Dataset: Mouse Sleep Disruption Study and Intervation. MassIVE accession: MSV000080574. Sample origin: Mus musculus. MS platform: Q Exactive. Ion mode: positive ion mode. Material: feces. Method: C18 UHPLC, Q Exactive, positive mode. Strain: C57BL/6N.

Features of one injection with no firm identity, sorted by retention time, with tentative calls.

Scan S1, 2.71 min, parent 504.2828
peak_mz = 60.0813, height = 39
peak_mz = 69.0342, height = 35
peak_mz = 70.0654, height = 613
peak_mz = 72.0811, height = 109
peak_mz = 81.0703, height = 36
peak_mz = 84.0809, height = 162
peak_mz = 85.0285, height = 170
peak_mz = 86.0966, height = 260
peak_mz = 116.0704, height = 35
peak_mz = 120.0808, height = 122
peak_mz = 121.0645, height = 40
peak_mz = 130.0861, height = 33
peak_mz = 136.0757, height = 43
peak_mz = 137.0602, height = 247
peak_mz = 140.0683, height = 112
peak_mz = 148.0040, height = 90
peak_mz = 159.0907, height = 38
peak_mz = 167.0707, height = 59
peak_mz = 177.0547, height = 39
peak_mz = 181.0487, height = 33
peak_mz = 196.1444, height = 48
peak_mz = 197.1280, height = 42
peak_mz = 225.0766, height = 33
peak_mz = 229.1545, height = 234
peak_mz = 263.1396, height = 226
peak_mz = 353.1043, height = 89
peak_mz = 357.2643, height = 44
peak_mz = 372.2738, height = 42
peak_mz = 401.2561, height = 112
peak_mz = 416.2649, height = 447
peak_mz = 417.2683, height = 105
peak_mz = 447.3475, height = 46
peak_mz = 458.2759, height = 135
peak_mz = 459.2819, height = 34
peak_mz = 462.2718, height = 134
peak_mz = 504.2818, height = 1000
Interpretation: Precursor loses C2H2O to 462.2718, CH2O2 to 458.2759. C25H38N5O6+; most likely C25H37N5O6 as [M+H]+. No structure assigned. A better scan would help confirm this.
Structure candidates for C25H37N5O6 [M+H]+, most likely first: CCC(C)C(NC(=O)C(N)CCC(N)=O)C(=O)N1CCCC1C(=O)NC(Cc1ccccc1)C(=O)O (in silico) (0.10); other (0.90)

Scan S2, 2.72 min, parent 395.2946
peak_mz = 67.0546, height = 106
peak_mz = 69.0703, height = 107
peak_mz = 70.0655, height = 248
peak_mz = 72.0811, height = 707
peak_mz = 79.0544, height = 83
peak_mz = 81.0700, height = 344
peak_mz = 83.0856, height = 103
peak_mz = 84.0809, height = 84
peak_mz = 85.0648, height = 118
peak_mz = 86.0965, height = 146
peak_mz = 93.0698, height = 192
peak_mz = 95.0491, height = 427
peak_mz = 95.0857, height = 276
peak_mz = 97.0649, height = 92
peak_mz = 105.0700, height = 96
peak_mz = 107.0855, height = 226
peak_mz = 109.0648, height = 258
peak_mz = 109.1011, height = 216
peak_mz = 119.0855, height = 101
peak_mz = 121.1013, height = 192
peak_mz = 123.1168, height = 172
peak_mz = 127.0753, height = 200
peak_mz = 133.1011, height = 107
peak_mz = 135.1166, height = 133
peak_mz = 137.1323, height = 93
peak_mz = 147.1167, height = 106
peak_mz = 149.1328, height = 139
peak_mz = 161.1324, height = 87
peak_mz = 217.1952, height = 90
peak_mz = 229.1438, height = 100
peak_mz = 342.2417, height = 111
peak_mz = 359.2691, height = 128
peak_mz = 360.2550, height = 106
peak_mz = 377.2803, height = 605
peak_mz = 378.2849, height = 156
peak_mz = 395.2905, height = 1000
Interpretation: Small ions: 121.1013 C9H13+, 109.1011 C8H13+, 107.0855 C8H11+, 95.0857 C7H11+, 93.0698 C7H9+, 81.0700 C6H9+, 72.0811 C4H10N+, 70.0655 C4H8N+. Often a marker: 70.0655 (proline immonium); isomers are possible. No confident formula. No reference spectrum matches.

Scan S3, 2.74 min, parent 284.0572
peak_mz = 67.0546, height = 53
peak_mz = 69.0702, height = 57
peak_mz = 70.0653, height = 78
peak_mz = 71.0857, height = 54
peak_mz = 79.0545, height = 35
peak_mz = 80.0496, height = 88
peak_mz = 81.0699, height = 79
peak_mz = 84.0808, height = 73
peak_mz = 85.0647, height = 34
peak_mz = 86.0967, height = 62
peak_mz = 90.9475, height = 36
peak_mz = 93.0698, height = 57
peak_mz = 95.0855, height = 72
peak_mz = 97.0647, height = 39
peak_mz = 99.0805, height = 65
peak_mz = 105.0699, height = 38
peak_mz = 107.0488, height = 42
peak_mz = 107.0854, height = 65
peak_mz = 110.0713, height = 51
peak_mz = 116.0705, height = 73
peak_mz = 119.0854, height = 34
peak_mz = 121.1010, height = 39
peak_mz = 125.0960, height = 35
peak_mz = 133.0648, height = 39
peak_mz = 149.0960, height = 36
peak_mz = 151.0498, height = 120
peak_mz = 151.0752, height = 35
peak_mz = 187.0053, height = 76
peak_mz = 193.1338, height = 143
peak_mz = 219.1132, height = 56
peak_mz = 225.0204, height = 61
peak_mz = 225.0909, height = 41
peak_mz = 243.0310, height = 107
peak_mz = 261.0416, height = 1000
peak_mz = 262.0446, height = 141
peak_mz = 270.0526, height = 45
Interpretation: Small ions: 116.0705 C5H10NO2+, 107.0854 C8H11+, 95.0855 C7H11+, 93.0698 C7H9+, 84.0808 C5H10N+, 81.0699 C6H9+, 80.0496 C5H6N+, 70.0653 C4H8N+. No confident formula. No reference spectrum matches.
